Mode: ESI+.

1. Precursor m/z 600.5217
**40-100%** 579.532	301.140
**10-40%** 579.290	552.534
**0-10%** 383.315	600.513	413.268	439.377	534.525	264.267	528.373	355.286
Ion formula probably C35H70NO6+. Much of the strong signal is not assigned to this ion. RT = 467 s

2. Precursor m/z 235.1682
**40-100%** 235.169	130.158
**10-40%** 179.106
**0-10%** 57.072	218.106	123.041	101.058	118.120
Mass differences fit C4H8 to 179.106. Low-mass fragments fit 130.158 C8H20N+. RT = 450 s

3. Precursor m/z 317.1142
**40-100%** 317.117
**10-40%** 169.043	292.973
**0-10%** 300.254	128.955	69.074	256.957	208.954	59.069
The ion is C16H22KO4+. This scan alone may not settle the call. RT = 468 s

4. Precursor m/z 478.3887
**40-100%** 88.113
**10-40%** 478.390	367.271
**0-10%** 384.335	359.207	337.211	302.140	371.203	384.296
Ion formula probably C29H52NO4+. (p = 0.55). RT = 463 s.
Annotated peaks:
- 88.113 = C5H14N+
- 478.390 = C29H52NO4+ (precursor)

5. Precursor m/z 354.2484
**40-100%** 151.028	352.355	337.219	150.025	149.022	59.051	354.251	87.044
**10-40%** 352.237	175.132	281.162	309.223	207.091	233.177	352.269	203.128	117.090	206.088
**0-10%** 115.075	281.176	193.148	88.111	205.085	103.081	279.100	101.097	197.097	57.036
Ion formula probably C16H36NO7+. This scan alone may not settle the call. Much of the strong signal is not assigned to this ion. RT = 458 s

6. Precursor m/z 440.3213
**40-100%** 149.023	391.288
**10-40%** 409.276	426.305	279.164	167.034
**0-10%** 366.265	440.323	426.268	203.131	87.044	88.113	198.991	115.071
Mass differences fit CH5N to 409.276. Tentative formulas, best first: C25H46NO3S+ (68% of fragment height). RT = 456 s

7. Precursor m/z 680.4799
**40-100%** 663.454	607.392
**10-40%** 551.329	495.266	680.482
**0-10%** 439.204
Likely Tris(2,4-di-tert-butylphenyl)phosphate, CC(C)(C)c1ccc(OP(=O)(Oc2ccc(C(C)(C)C)cc2C(C)(C)C)Oc2ccc(C(C)(C)C)cc2C(C)(C)C)c(C(C)(C)C)c1 (C42H63O4P, [M+NH4]+). Class: Organic phosphoric acids and derivatives. (p = 0.73). RT = 453 s.
Annotated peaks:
- 439.204 = C26H32O4P+
- 495.266 = C30H40O4P+
- 551.329 = C34H48O4P+
- 607.392 = C38H56O4P+
- 663.454 = C42H64O4P+
- 680.482 = C42H67NO4P+ (precursor)
Chance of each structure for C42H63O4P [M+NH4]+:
- Tris(2,4-di-tert-butylphenyl)phosphate, CC(C)(C)c1ccc(OP(=O)(Oc2ccc(C(C)(C)C)cc2C(C)(C)C)Oc2ccc(C(C)(C)C)cc2C(C)(C)C)c(C(C)(C)C)c1, p=0.73
- tris(3,5-ditert-butylphenyl) phosphate, CC(C)(C)c1cc(OP(=O)(Oc2cc(C(C)(C)C)cc(C(C)(C)C)c2)Oc2cc(C(C)(C)C)cc(C(C)(C)C)c2)cc(C(C)(C)C)c1, p=0.04
- something else, p=0.23

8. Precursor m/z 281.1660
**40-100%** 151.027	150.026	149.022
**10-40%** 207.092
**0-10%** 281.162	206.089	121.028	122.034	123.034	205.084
Ion formula probably C16H23O4+. What was isolated is the M+2 isotope of that ion. RT = 458 s

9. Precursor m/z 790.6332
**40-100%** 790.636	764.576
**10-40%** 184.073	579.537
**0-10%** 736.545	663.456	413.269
The ion is C44H89NO8P+. RT = 457 s

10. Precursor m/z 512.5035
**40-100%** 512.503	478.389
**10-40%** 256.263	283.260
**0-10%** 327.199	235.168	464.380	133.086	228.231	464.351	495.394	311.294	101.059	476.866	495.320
Ion formula probably C32H66NO3+. Possibly formed in the source. RT = 451 s

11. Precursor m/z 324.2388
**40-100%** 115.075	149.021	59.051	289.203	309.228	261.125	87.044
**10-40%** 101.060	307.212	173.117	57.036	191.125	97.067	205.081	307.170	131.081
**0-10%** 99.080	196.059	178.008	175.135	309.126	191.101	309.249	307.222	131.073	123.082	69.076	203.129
Ion formula probably C15H34NO6+. This scan alone may not settle the call. RT = 455 s

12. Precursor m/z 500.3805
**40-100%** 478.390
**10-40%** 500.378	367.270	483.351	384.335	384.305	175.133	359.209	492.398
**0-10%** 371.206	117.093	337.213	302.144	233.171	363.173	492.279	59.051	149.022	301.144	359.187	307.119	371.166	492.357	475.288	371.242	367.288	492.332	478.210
Ion formula probably C24H54NO9+. The call may need more than this one scan. RT = 464 s

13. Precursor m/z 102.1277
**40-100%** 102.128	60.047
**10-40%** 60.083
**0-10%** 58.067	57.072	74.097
Ion formula probably C6H16N+. RT = 468 s

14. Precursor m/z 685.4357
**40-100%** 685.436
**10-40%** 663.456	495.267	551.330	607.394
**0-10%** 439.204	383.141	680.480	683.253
[M+Na]+ of C42H63O4P; best candidate, uncertain: Tris(2,4-di-tert-butylphenyl)phosphate, CC(C)(C)c1ccc(OP(=O)(Oc2ccc(C(C)(C)C)cc2C(C)(C)C)Oc2ccc(C(C)(C)C)cc2C(C)(C)C)c(C(C)(C)C)c1. Class: Organic phosphoric acids and derivatives. (p = 0.63). RT = 454 s.
Annotated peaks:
- 383.141 = C22H24O4P+
- 439.204 = C26H32O4P+
- 495.267 = C30H40O4P+
- 551.330 = C34H48O4P+
- 607.394 = C38H56O4P+
- 685.436 = C42H63NaO4P+ (precursor)
Chance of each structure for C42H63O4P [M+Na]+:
- Tris(2,4-di-tert-butylphenyl)phosphate, CC(C)(C)c1ccc(OP(=O)(Oc2ccc(C(C)(C)C)cc2C(C)(C)C)Oc2ccc(C(C)(C)C)cc2C(C)(C)C)c(C(C)(C)C)c1, p=0.63
- tris(3,5-ditert-butylphenyl) phosphate, CC(C)(C)c1cc(OP(=O)(Oc2cc(C(C)(C)C)cc(C(C)(C)C)c2)Oc2cc(C(C)(C)C)cc(C(C)(C)C)c2)cc(C(C)(C)C)c1, p=0.05
- something else, p=0.32

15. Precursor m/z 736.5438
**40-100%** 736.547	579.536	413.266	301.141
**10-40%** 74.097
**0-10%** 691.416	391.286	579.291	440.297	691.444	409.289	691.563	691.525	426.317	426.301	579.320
Low-mass fragments fit 74.097 C4H12N+. Tentative formulas, best first: C39H79NO9P+ (80% of fragment height). RT = 457 s

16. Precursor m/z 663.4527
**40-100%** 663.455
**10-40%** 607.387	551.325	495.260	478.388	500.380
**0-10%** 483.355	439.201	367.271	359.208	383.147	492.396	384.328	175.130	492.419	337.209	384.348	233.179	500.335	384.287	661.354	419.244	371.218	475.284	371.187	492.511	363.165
Likely Tris(2,4-di-tert-butylphenyl)phosphate, CC(C)(C)c1ccc(OP(=O)(Oc2ccc(C(C)(C)C)cc2C(C)(C)C)Oc2ccc(C(C)(C)C)cc2C(C)(C)C)c(C(C)(C)C)c1 or a close isomer (C42H63O4P, [M+H]+). (p = 0.88). RT = 464 s.
Annotated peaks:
- 439.201 = C26H32O4P+
- 483.355 = C28H52O4P+
- 551.325 = C34H48O4P+
- 607.387 = C38H56O4P+
- 663.455 = C42H64O4P+ (precursor)
Chance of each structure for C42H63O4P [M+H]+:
- Tris(2,4-di-tert-butylphenyl)phosphate, CC(C)(C)c1ccc(OP(=O)(Oc2ccc(C(C)(C)C)cc2C(C)(C)C)Oc2ccc(C(C)(C)C)cc2C(C)(C)C)c(C(C)(C)C)c1, p=0.44
- something else, p=0.56

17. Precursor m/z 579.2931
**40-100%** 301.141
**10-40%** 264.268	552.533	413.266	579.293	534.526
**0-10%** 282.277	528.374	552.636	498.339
Ion formula probably C32H44NaO8+. (p = 0.51). RT = 466 s

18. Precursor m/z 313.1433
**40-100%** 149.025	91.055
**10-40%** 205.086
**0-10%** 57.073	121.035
The ion is C19H21O4+. This scan alone may not settle the call. RT = 463 s

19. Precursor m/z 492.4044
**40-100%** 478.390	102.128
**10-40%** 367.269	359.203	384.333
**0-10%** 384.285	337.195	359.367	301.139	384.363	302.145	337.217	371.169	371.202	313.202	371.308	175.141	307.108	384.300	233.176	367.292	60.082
The ion is C30H54NO4+. This scan alone may not settle the call. (p = 0.94). RT = 463 s.
Annotated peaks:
- 102.128 = C6H16N+
- 359.367 = C26H47+
- 384.363 = C27H46N+
- 478.390 = C29H52NO4+

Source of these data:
Species: Mus musculus
Run type: standard
Method: QTOF positive mode
Material: lipid standards
Study: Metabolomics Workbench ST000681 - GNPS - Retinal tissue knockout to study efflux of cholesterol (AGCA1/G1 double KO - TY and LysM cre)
